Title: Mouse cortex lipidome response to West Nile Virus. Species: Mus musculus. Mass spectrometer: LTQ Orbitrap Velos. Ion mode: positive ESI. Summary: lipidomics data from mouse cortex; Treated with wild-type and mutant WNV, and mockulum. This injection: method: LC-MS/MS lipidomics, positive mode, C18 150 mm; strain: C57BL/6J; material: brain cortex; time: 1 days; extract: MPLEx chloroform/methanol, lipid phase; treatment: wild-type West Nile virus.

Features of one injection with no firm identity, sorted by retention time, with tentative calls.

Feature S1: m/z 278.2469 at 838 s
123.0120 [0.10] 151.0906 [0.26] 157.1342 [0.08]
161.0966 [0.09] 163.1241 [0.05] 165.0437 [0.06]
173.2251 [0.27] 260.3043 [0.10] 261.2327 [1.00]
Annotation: Ion formula C18H32NO+; adduct and structure open. A better scan would help confirm this. Much of the strong signal is not assigned to this ion.

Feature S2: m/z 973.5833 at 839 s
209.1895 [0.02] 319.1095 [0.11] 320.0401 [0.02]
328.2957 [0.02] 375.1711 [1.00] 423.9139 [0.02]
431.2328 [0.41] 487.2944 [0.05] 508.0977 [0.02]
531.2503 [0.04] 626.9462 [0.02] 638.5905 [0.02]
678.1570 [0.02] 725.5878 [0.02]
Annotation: Best ion formula, uncertain: C58H87O8P2+.
Possible structures for C29H43O4P [2M+H]+ (probability): CC(C)(C)c1cc2c(c(C(C)(C)C)c1)OP(=O)(O)Oc1c(cc(C(C)(C)C)cc1C(C)(C)C)C2, p=30% | none of these, p=70%
Peak formulas, by exact mass: 375.1711: C21H28O4P+ | 319.1095: C17H20O4P+

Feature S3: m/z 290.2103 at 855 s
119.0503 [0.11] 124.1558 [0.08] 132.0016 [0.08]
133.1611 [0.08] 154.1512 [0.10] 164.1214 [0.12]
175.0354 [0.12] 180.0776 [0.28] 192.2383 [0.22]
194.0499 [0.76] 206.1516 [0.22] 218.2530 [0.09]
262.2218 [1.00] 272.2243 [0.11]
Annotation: Best ion formula, uncertain: C18H28NO2+. Much of the strong signal is not assigned to this ion.

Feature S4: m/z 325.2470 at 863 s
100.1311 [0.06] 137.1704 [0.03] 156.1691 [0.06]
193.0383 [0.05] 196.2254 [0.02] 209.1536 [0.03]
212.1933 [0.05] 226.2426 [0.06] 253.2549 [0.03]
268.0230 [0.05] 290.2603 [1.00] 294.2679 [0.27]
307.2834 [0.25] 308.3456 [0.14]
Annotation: Best ion formula, uncertain: C18H33N2O3+. A better scan would help confirm this. Much of the strong signal is not assigned to this ion.

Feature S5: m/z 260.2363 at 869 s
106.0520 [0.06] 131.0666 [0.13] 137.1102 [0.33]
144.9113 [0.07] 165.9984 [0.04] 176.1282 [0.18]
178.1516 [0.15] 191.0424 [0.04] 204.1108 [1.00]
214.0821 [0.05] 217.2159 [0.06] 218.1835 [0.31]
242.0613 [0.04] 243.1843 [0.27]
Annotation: Ion formula C18H30N+; adduct and structure open. A better scan would help confirm this. Much of the strong signal is not assigned to this ion.

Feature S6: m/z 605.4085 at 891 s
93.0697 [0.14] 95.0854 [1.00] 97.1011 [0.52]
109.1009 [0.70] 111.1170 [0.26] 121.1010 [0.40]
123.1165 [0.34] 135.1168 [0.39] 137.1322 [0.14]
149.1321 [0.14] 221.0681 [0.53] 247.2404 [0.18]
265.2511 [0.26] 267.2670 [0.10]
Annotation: Low-mass fragments fit 149.1321 C11H17+, 137.1322 C10H17+, 135.1168 C10H15+, 123.1165 C9H15+, 121.1010 C9H13+, 111.1170 C8H15+, 109.1009 C8H13+, 97.1011 C7H13+, 95.0854 C7H11+, 93.0697 C7H9+.

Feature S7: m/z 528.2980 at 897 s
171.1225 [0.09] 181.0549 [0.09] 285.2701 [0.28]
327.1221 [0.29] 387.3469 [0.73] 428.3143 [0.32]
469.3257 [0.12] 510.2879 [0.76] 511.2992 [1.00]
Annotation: Losses from the precursor: H2O to 510.2879. Formula candidates: C27H48NO5P2+ (82% of fragment height).

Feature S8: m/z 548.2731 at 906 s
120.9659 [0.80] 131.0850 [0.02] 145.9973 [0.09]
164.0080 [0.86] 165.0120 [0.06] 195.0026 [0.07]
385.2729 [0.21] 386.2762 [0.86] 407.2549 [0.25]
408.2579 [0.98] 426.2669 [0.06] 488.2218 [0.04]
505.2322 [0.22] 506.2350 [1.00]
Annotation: Ion formula C27H44NNaO7P+; adduct and structure open.

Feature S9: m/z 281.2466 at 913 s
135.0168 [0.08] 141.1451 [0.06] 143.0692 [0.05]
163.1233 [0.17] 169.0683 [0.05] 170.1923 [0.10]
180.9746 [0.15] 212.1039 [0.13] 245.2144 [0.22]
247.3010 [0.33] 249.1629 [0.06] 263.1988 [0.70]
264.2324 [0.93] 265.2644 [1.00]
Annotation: Ion formula C18H33O2+; adduct and structure open. A better scan would help confirm this. Much of the strong signal is not assigned to this ion.

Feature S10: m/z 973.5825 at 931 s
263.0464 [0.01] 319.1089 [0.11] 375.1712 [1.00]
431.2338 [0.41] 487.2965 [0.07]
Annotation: Best ion formula, uncertain: C58H87O8P2+.
Possible structures for C29H43O4P [2M+H]+ (probability): CC(C)(C)c1cc2c(c(C(C)(C)C)c1)OP(=O)(O)Oc1c(cc(C(C)(C)C)cc1C(C)(C)C)C2, p=30% | none of these, p=70%
Peak formulas, by exact mass: 487.2965: C29H44O4P+ | 431.2338: C25H36O4P+ | 375.1712: C21H28O4P+ | 319.1089: C17H20O4P+

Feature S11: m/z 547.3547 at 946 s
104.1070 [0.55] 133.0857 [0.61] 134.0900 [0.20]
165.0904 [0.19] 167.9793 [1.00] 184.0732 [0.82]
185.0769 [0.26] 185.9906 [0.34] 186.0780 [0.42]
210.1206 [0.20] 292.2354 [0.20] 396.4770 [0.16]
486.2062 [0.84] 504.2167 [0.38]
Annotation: Low-mass fragments fit 133.0857 C6H13O3+, 104.1070 C5H14NO+. Possible markers: 133.0857 (polyethylene glycol unit), 104.1070 (choline).

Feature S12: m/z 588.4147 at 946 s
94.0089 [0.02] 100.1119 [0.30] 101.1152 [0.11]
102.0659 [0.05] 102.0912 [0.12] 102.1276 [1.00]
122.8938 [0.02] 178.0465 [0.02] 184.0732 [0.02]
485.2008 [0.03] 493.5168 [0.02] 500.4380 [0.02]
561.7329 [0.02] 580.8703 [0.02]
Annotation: Low-mass fragments fit 102.1276 C6H16N+, 102.0912 C5H12NO+, 102.0659 C3H8N3O+, 100.1119 C6H14N+.

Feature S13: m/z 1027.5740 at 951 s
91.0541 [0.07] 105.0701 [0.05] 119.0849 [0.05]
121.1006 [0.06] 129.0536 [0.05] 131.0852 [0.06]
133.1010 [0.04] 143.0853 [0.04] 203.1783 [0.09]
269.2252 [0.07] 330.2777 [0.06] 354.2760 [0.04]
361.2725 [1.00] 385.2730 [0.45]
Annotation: Low-mass fragments fit 131.0852 C10H11+, 121.1006 C9H13+, 119.0849 C9H11+, 105.0701 C8H9+, 91.0541 C7H7+.

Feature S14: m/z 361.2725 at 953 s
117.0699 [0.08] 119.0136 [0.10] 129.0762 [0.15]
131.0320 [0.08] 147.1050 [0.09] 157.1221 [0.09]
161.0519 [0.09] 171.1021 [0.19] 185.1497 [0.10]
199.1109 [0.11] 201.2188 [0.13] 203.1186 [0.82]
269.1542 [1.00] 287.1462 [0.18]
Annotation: Best ion formula, uncertain: C23H37O3+. Much of the strong signal is not assigned to this ion.

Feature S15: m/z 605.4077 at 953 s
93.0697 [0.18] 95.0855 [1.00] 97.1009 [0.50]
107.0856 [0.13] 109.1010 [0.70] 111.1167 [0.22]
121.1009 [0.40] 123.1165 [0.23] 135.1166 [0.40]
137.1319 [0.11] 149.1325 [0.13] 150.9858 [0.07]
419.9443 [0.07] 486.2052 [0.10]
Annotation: Low-mass fragments fit 149.1325 C11H17+, 137.1319 C10H17+, 135.1166 C10H15+, 123.1165 C9H15+, 121.1009 C9H13+, 111.1167 C8H15+, 109.1010 C8H13+, 107.0856 C8H11+, 97.1009 C7H13+, 95.0855 C7H11+, 93.0697 C7H9+.

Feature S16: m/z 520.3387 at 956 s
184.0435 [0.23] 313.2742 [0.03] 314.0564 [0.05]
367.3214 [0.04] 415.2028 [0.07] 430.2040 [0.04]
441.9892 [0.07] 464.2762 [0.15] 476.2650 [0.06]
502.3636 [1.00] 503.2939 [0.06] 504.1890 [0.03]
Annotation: Ion formula C26H51NO7P+; adduct and structure open. A better scan would help confirm this. Much of the strong signal is not assigned to this ion.

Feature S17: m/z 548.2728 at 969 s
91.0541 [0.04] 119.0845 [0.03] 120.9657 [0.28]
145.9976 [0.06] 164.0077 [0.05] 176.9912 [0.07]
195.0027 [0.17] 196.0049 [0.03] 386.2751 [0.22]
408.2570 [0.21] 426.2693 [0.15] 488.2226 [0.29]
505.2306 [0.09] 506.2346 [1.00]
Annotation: Ion formula C27H44NNaO7P+; adduct and structure open. Much of the strong signal is not assigned to this ion.

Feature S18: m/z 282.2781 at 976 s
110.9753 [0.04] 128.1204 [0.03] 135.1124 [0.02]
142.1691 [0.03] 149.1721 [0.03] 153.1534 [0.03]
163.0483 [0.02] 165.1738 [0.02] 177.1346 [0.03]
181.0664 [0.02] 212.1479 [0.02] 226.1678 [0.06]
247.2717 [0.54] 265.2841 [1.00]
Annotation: Best ion formula, uncertain: C18H36NO+. Much of the strong signal is not assigned to this ion.

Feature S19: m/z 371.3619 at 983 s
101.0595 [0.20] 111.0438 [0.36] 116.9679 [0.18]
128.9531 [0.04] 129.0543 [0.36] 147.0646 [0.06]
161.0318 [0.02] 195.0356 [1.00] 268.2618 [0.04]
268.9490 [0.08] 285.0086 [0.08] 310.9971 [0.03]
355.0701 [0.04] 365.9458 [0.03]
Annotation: Low-mass fragments fit 129.0543 C6H9O3+, 111.0438 C6H7O2+, 101.0595 C5H9O2+.

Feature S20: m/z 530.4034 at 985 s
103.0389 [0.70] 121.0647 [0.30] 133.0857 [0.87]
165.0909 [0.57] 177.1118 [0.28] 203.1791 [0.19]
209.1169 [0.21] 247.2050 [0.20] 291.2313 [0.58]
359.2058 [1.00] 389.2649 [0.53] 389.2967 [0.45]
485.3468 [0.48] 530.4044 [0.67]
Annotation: Likely formula C29H52O7 ([M+NH4]+, ion C29H56NO7+).
Possible structures for C29H52O7 [M+NH4]+ (probability): CCCCCCCCCc1ccc(OCCOCCOCCOCCOCCOCCOCC)cc1, p=10% | CCCCCCCCC(C)(C)c1ccc(OCCOCCOCCOCCOCCOCCO)cc1 (in silico), p=3% | none of these, p=87%
Peak formulas, by exact mass: 530.4044: C29H56NO7+ (precursor) | 485.3468: C27H49O7+ (C2H7N lost) | 359.2058: C18H31O7+ | 291.2313: C19H31O2+ | 247.2050: C17H27O+ | 209.1169: C12H17O3+ | 203.1791: C15H23+ | 165.0909: C10H13O2+ | 121.0647: C8H9O+ | 103.0389: C4H7O3+

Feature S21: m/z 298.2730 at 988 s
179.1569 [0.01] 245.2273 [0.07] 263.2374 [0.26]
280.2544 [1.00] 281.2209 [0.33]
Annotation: Ion formula C18H36NO2+; adduct and structure open. Much of the strong signal is not assigned to this ion.

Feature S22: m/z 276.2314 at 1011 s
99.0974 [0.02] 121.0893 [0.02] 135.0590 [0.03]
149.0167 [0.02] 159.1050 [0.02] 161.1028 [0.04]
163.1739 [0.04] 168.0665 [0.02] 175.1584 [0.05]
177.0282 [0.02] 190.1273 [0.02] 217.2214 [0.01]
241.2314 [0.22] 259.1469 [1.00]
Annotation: Ion formula C18H30NO+; adduct and structure open. A better scan would help confirm this. Much of the strong signal is not assigned to this ion.

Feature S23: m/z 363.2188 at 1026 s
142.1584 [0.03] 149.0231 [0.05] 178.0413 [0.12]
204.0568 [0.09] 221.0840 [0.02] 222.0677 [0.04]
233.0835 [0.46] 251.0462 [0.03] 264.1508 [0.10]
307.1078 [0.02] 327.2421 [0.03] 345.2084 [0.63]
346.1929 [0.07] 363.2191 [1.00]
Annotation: Likely formula C21H31ClN2O ([M+H]+, ion C21H32ClN2O+).
Peak formulas, by exact mass: 363.2191: C21H32ClN2O+ (precursor) | 346.1929: C21H29ClNO+ (NH3 lost) | 345.2084: C21H30ClN2+ (H2O lost) | 327.2421: C21H31N2O+ (HCl lost) | 264.1508: C16H23ClN+ (C5H9NO lost) | 233.0835: C13H14ClN2+ | 222.0677: C12H13ClNO+ | 204.0568: C12H11ClN+ | 178.0413: C10H9ClN+ | 142.1584: C9H20N+

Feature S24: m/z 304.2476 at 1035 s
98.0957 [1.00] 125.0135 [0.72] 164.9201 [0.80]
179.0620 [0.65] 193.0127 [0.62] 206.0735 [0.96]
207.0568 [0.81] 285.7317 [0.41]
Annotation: Best ion formula, uncertain: C16H34NO4+. A better scan would help confirm this.

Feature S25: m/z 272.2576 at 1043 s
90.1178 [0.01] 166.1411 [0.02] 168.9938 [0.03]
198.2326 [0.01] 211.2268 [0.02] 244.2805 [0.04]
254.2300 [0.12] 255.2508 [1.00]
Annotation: Best ion formula, uncertain: C16H34NO2+. Much of the strong signal is not assigned to this ion.

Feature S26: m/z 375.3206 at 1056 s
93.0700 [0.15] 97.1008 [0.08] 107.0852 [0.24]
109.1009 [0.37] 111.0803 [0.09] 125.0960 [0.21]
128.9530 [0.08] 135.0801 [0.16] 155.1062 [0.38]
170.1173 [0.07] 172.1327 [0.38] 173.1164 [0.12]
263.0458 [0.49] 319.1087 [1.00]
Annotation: Low-mass fragments fit 170.1173 C9H16NO2+, 135.0801 C9H11O+, 125.0960 C8H13O+, 111.0803 C7H11O+, 109.1009 C8H13+, 107.0852 C8H11+, 97.1008 C7H13+, 93.0700 C7H9+.

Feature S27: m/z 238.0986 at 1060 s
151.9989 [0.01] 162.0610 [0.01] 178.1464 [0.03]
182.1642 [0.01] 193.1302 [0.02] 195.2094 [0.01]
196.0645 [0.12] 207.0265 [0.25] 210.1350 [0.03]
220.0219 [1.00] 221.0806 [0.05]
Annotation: Ion formula C13H17ClNO+; adduct and structure open. A better scan would help confirm this. Much of the strong signal is not assigned to this ion.

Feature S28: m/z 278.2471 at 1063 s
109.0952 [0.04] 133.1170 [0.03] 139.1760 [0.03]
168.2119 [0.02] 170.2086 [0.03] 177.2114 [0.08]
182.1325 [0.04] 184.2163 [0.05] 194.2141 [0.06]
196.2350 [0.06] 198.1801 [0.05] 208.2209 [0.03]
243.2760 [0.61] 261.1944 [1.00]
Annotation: Ion formula C18H32NO+; adduct and structure open. A better scan would help confirm this. Much of the strong signal is not assigned to this ion.

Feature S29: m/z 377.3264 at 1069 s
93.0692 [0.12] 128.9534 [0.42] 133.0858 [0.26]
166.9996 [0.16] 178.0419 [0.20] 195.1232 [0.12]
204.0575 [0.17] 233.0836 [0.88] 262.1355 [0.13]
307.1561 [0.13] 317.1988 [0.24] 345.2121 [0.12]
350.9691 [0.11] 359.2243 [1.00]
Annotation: Low-mass fragments fit 133.0858 C6H13O3+, 93.0692 C7H9+. Possible markers: 133.0858 (polyethylene glycol unit).
